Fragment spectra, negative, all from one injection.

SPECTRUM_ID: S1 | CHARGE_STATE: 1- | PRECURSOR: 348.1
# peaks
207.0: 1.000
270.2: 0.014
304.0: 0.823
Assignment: [M-H]- of C16H19N3O4S; a weak lead is Ampicillin, CC1(C)SC2C(NC(=O)C(N)c3ccccc3)C(=O)N2C1C(=O)O or something close to it. A better scan would help confirm this. RT = 2493 s CE 35.
Chance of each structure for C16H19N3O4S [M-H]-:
  Ampicillin, CC1(C)SC2C(NC(=O)C(N)c3ccccc3)C(=O)N2C1C(=O)O 0.54
  Penicillin T, CC1(C)SC2C(NC(=O)Cc3ccc(N)cc3)C(=O)N2C1C(=O)O 0.03
  other 0.43

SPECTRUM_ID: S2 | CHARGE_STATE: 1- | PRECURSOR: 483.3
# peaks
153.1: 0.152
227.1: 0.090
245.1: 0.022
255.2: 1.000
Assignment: Tentative composition C22H44O9P-. A better scan would help confirm this. RT = 2483 s CE 35.

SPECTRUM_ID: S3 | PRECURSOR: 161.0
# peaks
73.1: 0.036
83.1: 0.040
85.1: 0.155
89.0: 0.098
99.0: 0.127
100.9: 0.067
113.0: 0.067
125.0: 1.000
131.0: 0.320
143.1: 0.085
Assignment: Tentative composition C6H3Cl2O-. A better scan would help confirm this. RT = 2495 s CE 35.

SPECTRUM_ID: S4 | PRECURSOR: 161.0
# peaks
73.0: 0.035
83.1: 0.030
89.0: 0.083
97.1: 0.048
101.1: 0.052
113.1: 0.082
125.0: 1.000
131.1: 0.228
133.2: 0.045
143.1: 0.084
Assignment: Tentative composition C6H3Cl2O-. A better scan would help confirm this. RT = 2485 s CE 35.

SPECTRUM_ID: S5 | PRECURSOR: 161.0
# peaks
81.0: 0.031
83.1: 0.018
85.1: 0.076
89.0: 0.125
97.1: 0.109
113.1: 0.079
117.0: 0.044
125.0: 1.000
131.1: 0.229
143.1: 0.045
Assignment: Tentative composition C6H3Cl2O-. A better scan would help confirm this. RT = 2481 s CE 35.

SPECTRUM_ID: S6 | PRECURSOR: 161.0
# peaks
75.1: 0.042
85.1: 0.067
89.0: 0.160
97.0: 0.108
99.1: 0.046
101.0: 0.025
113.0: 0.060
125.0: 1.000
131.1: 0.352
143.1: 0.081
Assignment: Tentative composition C6H3Cl2O-. A better scan would help confirm this. RT = 2474 s CE 35.

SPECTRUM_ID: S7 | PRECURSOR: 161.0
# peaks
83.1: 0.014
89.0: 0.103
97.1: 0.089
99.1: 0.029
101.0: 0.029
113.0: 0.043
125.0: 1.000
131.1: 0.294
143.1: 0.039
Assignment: Tentative composition C6H3Cl2O-. A better scan would help confirm this. RT = 2488 s CE 35.

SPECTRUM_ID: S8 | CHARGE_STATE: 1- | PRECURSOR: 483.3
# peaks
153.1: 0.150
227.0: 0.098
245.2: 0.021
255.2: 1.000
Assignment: Tentative composition C22H44O9P-. A better scan would help confirm this. RT = 2497 s CE 35.

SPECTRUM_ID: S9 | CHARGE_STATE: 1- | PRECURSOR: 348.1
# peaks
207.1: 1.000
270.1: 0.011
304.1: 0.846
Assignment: Tentative composition C16H18N3O4S-. A better scan would help confirm this. RT = 2495 s CE 35.

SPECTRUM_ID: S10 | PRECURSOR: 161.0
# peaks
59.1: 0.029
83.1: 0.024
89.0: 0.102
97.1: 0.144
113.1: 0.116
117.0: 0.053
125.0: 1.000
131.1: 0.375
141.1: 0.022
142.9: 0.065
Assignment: Tentative composition C6H3Cl2O-. A better scan would help confirm this. RT = 2490 s CE 35.

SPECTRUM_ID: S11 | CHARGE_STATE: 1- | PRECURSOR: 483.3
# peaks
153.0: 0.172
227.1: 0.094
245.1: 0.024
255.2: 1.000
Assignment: Tentative composition C22H44O9P-. A better scan would help confirm this. RT = 2480 s CE 35.

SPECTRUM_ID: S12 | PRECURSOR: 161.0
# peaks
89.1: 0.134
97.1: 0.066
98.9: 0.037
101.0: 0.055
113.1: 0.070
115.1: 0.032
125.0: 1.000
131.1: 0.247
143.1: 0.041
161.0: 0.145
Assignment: Tentative composition C6H3Cl2O-. A better scan would help confirm this. RT = 2483 s CE 35.

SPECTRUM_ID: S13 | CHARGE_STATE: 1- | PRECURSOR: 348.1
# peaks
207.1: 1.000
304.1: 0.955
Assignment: [M-H]- of C16H19N3O4S; a weak lead is Ampicillin, CC1(C)SC2C(NC(=O)C(N)c3ccccc3)C(=O)N2C1C(=O)O or something close to it. A better scan would help confirm this. RT = 2496 s CE 35.
Chance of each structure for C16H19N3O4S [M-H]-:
  Ampicillin, CC1(C)SC2C(NC(=O)C(N)c3ccccc3)C(=O)N2C1C(=O)O 0.56
  CC1(C)SC2CN(NC(=O)Cc3ccccc3)C(=O)N2C1C(=O)O 0.06
  Penicillin T, CC1(C)SC2C(NC(=O)Cc3ccc(N)cc3)C(=O)N2C1C(=O)O 0.06
  cephradine, CC1=C(C(=O)O)N2C(=O)C(NC(=O)C(N)C3=CCC=CC3)C2SC1 0.04
  other 0.28

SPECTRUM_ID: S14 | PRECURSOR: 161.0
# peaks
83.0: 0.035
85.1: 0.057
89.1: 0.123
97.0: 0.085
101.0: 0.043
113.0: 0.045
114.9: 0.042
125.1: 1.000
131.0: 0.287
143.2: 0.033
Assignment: Tentative composition C6H3Cl2O-. A better scan would help confirm this. RT = 2499 s CE 35.

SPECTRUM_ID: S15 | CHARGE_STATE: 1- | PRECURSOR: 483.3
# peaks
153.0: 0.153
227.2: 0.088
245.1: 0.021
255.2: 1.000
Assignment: Tentative composition C22H44O9P-. A better scan would help confirm this. RT = 2485 s CE 35.

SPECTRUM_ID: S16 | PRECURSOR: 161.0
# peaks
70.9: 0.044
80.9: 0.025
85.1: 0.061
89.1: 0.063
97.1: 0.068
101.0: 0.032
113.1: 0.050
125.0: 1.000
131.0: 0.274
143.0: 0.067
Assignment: Tentative composition C6H3Cl2O-. A better scan would help confirm this. RT = 2500 s CE 35.

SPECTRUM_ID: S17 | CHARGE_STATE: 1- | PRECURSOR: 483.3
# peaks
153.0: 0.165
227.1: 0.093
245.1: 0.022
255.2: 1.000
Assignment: Tentative composition C22H44O9P-. A better scan would help confirm this. RT = 2499 s CE 35.

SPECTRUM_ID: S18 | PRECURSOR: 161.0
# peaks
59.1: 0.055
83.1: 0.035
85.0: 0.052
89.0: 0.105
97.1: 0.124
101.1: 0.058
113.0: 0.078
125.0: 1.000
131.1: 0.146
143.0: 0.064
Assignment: Tentative composition C6H3Cl2O-. A better scan would help confirm this. RT = 2478 s CE 35.

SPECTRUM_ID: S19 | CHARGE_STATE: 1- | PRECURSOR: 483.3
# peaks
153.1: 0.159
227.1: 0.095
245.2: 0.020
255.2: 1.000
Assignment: Tentative composition C22H44O9P-. A better scan would help confirm this. RT = 2501 s CE 35.

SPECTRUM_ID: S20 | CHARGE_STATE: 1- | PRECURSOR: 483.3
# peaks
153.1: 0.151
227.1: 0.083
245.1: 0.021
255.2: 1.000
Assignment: Tentative composition C22H44O9P-. A better scan would help confirm this. RT = 2495 s CE 35.

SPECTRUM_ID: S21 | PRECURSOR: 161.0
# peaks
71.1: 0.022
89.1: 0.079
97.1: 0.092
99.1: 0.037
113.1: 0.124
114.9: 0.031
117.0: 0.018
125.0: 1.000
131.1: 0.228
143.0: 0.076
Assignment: Tentative composition C6H3Cl2O-. A better scan would help confirm this. RT = 2494 s CE 35.

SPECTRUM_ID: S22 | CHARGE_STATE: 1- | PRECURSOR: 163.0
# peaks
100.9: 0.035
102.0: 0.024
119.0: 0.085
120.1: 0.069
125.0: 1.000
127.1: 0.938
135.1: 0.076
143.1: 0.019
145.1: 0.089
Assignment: Tentative composition C6H3Cl2O-. The selected precursor is its M+2 isotope peak. RT = 2475 s CE 35.

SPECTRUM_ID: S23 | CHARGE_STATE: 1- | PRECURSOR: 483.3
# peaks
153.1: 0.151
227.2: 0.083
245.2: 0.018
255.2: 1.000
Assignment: Tentative composition C22H44O9P-. A better scan would help confirm this. RT = 2488 s CE 35.

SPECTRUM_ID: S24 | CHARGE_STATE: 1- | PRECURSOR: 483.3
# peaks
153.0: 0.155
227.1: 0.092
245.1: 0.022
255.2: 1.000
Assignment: Likely the lipid LPG 16:0 (C22H45O9P, [M-H]-). RT = 2486 s CE 35.

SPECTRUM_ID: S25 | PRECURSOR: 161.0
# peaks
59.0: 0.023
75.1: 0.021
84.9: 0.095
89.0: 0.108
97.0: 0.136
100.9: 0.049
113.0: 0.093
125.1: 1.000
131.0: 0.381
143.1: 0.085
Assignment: Tentative composition C6H3Cl2O-. A better scan would help confirm this. RT = 2492 s CE 35.

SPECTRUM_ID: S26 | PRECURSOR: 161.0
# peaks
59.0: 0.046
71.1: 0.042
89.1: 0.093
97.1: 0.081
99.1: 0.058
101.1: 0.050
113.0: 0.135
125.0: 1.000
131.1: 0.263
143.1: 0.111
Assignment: Tentative composition C6H3Cl2O-. A better scan would help confirm this. RT = 2487 s CE 35.

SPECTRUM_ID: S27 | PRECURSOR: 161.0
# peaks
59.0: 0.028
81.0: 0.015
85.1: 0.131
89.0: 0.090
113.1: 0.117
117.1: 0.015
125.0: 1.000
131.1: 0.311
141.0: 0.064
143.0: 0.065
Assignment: Tentative composition C6H3Cl2O-. A better scan would help confirm this. RT = 2472 s CE 35.

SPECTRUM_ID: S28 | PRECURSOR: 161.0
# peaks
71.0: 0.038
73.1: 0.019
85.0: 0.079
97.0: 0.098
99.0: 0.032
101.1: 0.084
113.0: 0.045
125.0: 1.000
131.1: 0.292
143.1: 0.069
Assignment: Tentative composition C6H3Cl2O-. A better scan would help confirm this. RT = 2479 s CE 35.

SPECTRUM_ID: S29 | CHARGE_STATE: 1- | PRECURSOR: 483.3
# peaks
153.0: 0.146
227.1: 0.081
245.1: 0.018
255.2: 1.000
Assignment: The ion is C22H44O9P-. A better scan would help confirm this. RT = 2494 s CE 35.

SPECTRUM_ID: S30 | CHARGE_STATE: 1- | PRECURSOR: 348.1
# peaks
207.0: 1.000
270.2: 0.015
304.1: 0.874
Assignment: [M-H]- of C16H19N3O4S; a weak lead is Ampicillin, CC1(C)SC2C(NC(=O)C(N)c3ccccc3)C(=O)N2C1C(=O)O or something close to it. A better scan would help confirm this. RT = 2490 s CE 35.
Chance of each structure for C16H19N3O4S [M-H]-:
  Ampicillin, CC1(C)SC2C(NC(=O)C(N)c3ccccc3)C(=O)N2C1C(=O)O 0.56
  CC1(C)SC2CN(NC(=O)Cc3ccccc3)C(=O)N2C1C(=O)O 0.06
  Penicillin T, CC1(C)SC2C(NC(=O)Cc3ccc(N)cc3)C(=O)N2C1C(=O)O 0.06
  cephradine, CC1=C(C(=O)O)N2C(=O)C(NC(=O)C(N)C3=CCC=CC3)C2SC1 0.04
  other 0.28

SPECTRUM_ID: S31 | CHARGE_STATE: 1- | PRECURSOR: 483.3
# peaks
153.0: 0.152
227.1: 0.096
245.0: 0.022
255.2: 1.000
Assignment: Tentative composition C22H44O9P-. RT = 2482 s CE 35.

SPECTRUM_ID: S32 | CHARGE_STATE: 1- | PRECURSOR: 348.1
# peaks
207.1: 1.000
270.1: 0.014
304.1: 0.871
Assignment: [M-H]- of C16H19N3O4S; a weak lead is Ampicillin, CC1(C)SC2C(NC(=O)C(N)c3ccccc3)C(=O)N2C1C(=O)O or something close to it. A better scan would help confirm this. RT = 2491 s CE 35.
Chance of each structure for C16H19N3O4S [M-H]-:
  Ampicillin, CC1(C)SC2C(NC(=O)C(N)c3ccccc3)C(=O)N2C1C(=O)O 0.54
  Penicillin T, CC1(C)SC2C(NC(=O)Cc3ccc(N)cc3)C(=O)N2C1C(=O)O 0.03
  other 0.43

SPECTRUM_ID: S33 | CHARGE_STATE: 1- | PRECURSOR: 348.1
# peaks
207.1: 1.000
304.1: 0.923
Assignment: [M-H]- of C16H19N3O4S; a weak lead is Ampicillin, CC1(C)SC2C(NC(=O)C(N)c3ccccc3)C(=O)N2C1C(=O)O or something close to it. A better scan would help confirm this. RT = 2483 s CE 35.
Chance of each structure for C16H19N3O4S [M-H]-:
  Ampicillin, CC1(C)SC2C(NC(=O)C(N)c3ccccc3)C(=O)N2C1C(=O)O 0.56
  CC1(C)SC2CN(NC(=O)Cc3ccccc3)C(=O)N2C1C(=O)O 0.06
  Penicillin T, CC1(C)SC2C(NC(=O)Cc3ccc(N)cc3)C(=O)N2C1C(=O)O 0.06
  cephradine, CC1=C(C(=O)O)N2C(=O)C(NC(=O)C(N)C3=CCC=CC3)C2SC1 0.04
  other 0.28

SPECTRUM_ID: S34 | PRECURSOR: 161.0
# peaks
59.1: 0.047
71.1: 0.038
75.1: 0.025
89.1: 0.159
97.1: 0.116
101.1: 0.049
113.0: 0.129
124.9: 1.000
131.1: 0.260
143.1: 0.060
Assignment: Tentative composition C6H3Cl2O-. A better scan would help confirm this. RT = 2497 s CE 35.

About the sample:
Listed for the study as a whole: Jatropha curcas, blank sample
Acquired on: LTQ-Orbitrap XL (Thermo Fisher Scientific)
This injection: dev stage: stage 4; isolate: KDRI2022_SE15_JC0004; tissue: fruit; organism: Jatropha curcas
Project: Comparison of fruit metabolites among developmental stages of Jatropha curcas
